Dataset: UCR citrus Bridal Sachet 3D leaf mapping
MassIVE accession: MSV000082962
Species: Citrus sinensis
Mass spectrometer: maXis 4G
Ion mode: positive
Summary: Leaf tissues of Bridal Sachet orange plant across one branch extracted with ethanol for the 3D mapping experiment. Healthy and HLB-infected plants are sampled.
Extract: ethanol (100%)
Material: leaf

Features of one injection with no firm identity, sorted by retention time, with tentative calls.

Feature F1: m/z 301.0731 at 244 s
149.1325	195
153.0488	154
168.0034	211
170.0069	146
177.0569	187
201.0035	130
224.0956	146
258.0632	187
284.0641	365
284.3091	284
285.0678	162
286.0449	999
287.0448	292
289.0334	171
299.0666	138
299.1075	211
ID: Ion formula C16H13O6+; adduct and structure open. This scan alone may not settle the call.

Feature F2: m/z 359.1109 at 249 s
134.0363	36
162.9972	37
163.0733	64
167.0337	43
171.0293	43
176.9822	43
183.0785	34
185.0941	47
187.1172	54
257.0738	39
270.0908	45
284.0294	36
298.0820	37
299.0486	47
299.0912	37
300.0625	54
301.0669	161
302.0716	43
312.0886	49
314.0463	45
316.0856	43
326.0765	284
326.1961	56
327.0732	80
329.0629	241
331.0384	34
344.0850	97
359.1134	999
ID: Precursor loses C2H4O2 to 299.0912, C6H8O6 to 183.0785. Likely formula C19H18O7 ([M+H]+, ion C19H19O7+). Class: Flavonoids.

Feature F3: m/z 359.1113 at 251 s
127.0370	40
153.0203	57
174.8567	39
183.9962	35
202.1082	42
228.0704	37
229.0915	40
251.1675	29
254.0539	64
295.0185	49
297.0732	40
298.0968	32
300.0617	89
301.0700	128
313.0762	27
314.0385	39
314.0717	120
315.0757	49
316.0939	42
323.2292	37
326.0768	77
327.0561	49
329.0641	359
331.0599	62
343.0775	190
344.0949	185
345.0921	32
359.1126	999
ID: Likely formula C19H18O7 ([M+H]+, ion C19H19O7+). Class: Flavonoids.

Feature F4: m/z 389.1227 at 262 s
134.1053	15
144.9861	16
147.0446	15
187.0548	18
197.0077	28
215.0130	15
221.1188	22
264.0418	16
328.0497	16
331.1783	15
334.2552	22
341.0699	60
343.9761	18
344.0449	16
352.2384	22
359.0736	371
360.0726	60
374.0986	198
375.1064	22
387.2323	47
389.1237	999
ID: Likely formula C20H20O8 ([M+H]+, ion C20H21O8+). Class: Flavonoids.

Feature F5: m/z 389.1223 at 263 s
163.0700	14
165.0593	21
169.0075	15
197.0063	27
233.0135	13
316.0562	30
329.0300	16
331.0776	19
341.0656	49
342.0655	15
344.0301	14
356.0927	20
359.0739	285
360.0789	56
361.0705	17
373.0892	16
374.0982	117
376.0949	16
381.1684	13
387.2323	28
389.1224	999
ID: Likely formula C20H20O8 ([M+H]+, ion C20H21O8+). This scan alone may not settle the call.

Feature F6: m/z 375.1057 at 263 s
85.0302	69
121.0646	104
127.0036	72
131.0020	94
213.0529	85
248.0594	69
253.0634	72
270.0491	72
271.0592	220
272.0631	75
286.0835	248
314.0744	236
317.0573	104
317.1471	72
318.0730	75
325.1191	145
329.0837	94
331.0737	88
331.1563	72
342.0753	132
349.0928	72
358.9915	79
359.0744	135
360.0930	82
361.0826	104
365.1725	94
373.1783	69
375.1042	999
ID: Precursor loses C6H10O5 to 213.0529. Ion formula probably C19H19O8+.

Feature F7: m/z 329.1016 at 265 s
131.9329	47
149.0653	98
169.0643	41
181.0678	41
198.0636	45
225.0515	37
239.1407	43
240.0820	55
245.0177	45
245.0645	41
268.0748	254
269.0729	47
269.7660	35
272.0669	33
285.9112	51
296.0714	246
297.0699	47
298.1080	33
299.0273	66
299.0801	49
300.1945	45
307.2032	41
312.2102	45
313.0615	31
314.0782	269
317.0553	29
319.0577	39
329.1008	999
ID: Likely formula C18H16O6 ([M+H]+, ion C18H17O6+).

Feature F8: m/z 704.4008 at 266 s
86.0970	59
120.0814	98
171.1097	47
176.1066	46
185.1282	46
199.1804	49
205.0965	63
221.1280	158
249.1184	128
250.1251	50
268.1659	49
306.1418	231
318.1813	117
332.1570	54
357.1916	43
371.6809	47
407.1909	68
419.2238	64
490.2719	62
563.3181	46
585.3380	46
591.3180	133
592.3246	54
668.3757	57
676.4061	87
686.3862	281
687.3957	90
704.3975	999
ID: Precursor loses H2O to 686.3862, CO to 676.4061, 2 H2O to 668.3757. Likely formula C34H53N7O9 ([M+H]+, ion C34H54N7O9+). Class: Carboxylic acids and derivatives.
